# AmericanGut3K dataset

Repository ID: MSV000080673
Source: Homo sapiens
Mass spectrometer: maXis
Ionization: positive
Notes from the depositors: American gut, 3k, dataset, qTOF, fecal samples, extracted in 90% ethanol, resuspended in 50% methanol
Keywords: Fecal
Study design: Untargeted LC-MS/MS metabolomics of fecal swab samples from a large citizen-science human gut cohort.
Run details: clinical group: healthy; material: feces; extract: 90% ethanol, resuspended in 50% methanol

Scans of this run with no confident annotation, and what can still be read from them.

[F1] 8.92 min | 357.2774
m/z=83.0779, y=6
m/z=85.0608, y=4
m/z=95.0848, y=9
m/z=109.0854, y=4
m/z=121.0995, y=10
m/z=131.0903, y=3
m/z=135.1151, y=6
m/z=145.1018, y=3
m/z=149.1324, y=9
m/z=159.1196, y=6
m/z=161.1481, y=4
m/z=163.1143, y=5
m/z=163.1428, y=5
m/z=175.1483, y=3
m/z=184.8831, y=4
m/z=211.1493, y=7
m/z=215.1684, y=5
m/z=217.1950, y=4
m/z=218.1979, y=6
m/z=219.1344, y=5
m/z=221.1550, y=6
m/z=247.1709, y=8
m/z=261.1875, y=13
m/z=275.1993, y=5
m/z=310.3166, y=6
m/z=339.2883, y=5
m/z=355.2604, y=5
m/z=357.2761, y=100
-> Composition C24H37O2+; not identified further. This scan alone may not settle the call.

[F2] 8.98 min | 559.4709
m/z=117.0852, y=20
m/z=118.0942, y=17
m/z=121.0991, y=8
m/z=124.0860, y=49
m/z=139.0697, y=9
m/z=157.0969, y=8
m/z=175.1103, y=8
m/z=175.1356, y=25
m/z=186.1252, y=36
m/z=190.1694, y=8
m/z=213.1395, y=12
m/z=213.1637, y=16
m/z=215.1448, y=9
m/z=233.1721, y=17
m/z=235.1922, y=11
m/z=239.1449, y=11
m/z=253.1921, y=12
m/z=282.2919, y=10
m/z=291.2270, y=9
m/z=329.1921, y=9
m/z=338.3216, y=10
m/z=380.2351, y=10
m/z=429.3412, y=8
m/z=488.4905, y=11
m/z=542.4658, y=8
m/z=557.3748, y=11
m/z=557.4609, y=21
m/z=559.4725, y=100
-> Ion formula probably C36H63O4+. This scan alone may not settle the call.

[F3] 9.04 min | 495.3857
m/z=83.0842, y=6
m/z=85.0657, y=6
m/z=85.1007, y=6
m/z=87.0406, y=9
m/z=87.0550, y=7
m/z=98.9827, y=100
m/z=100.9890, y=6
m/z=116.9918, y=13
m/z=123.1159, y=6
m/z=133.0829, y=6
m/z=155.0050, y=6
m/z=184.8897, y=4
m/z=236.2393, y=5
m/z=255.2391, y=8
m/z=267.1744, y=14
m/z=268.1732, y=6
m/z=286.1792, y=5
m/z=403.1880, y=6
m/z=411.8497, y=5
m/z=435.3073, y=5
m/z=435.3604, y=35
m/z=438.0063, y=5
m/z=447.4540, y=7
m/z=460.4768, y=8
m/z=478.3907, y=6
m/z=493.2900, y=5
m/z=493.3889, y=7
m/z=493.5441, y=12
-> Small ions: 123.1159 C9H15+, 87.0550 C3H7N2O+, 85.1007 C6H13+.

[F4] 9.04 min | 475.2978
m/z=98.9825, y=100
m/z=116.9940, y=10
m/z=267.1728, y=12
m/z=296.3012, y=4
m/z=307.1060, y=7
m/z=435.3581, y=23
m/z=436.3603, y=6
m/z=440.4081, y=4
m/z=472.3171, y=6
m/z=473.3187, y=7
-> Ion formula probably C28H44O4P+. This scan alone may not settle the call. Much of the strong signal is not assigned to this ion.

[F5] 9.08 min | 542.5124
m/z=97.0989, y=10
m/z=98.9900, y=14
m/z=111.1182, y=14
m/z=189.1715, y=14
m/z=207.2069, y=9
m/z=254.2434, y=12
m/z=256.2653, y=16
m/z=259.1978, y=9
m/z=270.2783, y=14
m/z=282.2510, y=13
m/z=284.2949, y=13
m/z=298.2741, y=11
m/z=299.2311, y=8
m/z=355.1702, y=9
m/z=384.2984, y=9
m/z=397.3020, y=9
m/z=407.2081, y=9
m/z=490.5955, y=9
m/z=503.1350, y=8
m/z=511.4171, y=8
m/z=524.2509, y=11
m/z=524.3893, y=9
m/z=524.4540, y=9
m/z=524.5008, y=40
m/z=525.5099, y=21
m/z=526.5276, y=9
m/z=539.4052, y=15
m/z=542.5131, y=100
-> Ion formula probably C33H68NO4+.

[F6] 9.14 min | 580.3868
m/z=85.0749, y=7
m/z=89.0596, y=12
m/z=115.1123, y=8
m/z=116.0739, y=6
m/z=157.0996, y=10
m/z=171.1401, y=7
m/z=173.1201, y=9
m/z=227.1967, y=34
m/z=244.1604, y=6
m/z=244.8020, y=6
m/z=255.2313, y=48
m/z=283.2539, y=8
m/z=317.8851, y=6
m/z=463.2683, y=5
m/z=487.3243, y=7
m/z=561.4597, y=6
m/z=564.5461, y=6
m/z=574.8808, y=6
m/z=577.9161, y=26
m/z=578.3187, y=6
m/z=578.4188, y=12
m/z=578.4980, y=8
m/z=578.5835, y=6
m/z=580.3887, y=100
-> Small ions: 115.1123 C7H15O+, 89.0596 C4H9O2+, 85.0749 C4H9N2+. Commonly read as 89.0596 (polyethylene glycol unit), though other structures fit.

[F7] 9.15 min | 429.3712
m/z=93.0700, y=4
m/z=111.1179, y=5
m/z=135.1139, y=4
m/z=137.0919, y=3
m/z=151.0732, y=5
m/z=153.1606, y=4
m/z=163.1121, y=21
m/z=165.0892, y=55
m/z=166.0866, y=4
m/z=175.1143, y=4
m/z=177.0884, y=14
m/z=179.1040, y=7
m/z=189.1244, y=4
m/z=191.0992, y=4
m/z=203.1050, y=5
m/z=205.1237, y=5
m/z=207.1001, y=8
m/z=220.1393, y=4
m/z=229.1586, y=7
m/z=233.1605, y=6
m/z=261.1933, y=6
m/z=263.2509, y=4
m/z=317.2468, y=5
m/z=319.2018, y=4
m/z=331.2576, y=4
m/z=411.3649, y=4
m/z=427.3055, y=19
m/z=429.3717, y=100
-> Ion formula probably C29H49O2+.

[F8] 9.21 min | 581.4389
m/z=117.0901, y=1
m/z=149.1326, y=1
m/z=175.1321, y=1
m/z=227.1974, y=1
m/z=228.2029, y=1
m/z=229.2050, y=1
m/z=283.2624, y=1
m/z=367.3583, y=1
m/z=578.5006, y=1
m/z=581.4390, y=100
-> Ion formula probably C32H62NaO7+. Another ion of the same compound would help confirm this.
Assigned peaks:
- 581.4390 = C32H62NaO7+ (precursor)
- 367.3583 = C24H47O2+
- 283.2624 = C18H35O2+
- 175.1321 = C9H19O3+
- 149.1326 = C11H17+
- 117.0901 = C6H13O2+

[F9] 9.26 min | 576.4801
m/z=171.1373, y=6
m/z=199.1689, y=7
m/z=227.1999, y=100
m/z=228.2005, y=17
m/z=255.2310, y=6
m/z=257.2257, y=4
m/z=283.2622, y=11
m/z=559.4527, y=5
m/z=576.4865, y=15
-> Tentatively CCCCCCCCCCCC(=O)OCCOCCOCCOCCOC(=O)CCCCCCCCCCC or a related isomer (C32H62O7, [M+NH4]+).
Possible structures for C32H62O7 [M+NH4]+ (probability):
- CCCCCCCCCCCC(=O)OCCOCCOCCOCCOC(=O)CCCCCCCCCCC (64%)
- something else (36%)
Assigned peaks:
- 576.4865 = C32H66NO7+ (precursor)
- 559.4527 = C32H63O7+ (NH3 lost)
- 283.2622 = C18H35O2+
- 257.2257 = C19H29+
- 255.2310 = C16H31O2+
- 227.1999 = C14H27O2+
- 199.1689 = C12H23O2+
- 171.1373 = C10H19O2+

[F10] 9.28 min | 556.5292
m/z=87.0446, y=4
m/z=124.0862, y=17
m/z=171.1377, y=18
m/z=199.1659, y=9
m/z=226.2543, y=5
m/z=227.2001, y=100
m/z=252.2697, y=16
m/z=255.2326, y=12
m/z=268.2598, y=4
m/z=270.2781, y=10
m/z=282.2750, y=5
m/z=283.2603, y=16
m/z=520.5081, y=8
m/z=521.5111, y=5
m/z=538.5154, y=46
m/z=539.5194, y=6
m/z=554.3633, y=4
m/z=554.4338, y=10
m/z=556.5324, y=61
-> Tentatively the lipid Cer 34:0;O3 (C34H69NO4, [M+H]+).
Assigned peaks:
- 556.5324 = C34H70NO4+ (precursor)
- 538.5154 = C34H68NO3+ (H2O lost)
- 520.5081 = C34H66NO2+ (2 H2O lost)
- 270.2781 = C17H36NO+
- 255.2326 = C16H31O2+
- 227.2001 = C14H27O2+
- 171.1377 = C10H19O2+
- 87.0446 = C4H7O2+

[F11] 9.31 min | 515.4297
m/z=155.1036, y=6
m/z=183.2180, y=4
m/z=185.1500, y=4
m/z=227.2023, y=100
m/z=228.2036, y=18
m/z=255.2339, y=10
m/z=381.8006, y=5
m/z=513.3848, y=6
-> Ion formula probably C30H59O6+. This scan alone may not settle the call.

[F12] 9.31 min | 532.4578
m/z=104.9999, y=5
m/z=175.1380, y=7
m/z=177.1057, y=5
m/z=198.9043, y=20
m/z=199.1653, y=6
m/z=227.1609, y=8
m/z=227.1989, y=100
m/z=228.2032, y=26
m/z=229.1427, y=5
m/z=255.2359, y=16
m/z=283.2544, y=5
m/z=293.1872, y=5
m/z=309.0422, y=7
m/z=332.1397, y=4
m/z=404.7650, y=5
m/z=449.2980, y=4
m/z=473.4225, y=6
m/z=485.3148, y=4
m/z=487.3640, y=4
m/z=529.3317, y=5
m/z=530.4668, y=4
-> Ion formula probably C30H62NO6+.
Assigned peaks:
- 229.1427 = C12H21O4+
- 227.1989 = C14H27O2+

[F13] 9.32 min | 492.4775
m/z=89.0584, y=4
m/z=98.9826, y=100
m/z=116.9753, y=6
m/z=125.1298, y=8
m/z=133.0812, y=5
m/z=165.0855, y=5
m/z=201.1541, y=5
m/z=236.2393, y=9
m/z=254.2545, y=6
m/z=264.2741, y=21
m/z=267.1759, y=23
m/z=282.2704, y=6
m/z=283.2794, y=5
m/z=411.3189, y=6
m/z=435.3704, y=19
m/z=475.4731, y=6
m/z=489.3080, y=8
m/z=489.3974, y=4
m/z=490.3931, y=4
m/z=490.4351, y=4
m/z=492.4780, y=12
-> Composition C32H62NO2+; not identified further. This scan alone may not settle the call. Much of the strong signal is not assigned to this ion.

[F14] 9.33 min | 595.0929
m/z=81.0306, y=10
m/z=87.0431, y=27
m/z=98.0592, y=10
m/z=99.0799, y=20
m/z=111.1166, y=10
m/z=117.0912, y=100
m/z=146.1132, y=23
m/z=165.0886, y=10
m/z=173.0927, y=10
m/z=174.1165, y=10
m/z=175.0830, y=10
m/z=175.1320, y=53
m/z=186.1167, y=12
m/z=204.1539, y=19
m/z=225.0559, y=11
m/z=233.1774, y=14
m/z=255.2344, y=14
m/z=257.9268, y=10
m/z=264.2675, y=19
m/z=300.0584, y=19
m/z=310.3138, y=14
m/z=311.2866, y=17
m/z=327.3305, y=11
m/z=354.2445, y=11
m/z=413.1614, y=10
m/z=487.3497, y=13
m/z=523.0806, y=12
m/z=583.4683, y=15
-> Small ions: 117.0912 C6H13O2+, 111.1166 C8H15+, 87.0431 C4H7O2+.

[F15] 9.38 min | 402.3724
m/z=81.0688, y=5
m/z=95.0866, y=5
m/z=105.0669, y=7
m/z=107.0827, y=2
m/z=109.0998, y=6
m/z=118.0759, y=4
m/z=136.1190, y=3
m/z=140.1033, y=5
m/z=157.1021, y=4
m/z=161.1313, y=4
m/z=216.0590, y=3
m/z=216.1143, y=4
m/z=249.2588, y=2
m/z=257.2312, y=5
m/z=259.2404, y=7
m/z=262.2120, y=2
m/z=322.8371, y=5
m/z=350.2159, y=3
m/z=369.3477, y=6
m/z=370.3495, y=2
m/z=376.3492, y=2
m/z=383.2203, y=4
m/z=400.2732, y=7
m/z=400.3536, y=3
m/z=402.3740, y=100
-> Ion formula probably C27H48NO+. This scan alone may not settle the call.

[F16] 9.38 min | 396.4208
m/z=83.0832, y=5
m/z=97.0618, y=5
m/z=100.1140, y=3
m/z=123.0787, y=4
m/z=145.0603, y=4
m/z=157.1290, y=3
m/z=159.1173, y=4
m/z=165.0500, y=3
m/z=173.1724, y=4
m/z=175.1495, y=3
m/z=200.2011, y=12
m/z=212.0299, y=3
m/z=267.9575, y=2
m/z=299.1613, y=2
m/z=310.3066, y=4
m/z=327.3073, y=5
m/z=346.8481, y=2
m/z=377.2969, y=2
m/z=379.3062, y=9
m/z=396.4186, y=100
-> Ion formula probably C26H54NO+. This scan alone may not settle the call.

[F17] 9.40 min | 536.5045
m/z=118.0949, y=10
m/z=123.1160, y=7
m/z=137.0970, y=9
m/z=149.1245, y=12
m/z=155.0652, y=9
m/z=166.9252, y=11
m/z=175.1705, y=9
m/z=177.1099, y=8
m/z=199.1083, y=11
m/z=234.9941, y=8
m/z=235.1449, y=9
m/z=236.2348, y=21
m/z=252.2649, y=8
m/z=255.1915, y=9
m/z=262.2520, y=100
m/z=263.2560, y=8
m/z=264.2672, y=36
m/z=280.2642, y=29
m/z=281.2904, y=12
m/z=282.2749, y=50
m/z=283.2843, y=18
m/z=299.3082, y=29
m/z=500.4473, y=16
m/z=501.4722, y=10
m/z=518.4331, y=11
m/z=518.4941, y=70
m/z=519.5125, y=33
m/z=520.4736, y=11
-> Ion C34H66NO3+, likely [M+H]+ of C34H65NO3; structure open.
Assigned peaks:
- 520.4736 = C33H62NO3+ (CH4 lost)
- 518.4941 = C34H64NO2+ (H2O lost)
- 280.2642 = C18H34NO+
- 264.2672 = C18H34N+
- 262.2520 = C18H32N+
- 123.1160 = C9H15+

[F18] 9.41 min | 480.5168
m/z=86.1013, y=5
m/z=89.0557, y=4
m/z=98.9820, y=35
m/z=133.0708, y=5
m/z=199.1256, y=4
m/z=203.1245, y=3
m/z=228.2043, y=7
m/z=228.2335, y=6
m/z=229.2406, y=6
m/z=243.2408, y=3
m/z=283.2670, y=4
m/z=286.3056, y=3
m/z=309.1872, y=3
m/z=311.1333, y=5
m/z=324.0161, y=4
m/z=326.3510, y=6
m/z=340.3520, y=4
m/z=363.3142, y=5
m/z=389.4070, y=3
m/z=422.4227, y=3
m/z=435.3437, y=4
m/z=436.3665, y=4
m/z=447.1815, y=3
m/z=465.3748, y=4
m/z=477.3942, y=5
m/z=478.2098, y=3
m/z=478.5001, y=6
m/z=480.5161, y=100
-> Ion formula probably C32H66NO+. This scan alone may not settle the call.

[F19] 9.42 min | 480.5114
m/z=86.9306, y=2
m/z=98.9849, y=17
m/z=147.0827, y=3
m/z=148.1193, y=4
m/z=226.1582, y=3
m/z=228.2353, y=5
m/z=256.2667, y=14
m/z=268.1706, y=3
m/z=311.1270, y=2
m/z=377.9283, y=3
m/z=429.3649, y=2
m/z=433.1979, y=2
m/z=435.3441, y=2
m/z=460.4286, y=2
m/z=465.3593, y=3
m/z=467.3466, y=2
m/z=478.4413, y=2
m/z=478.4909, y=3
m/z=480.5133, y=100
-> Ion formula probably C32H66NO+. This scan alone may not settle the call.
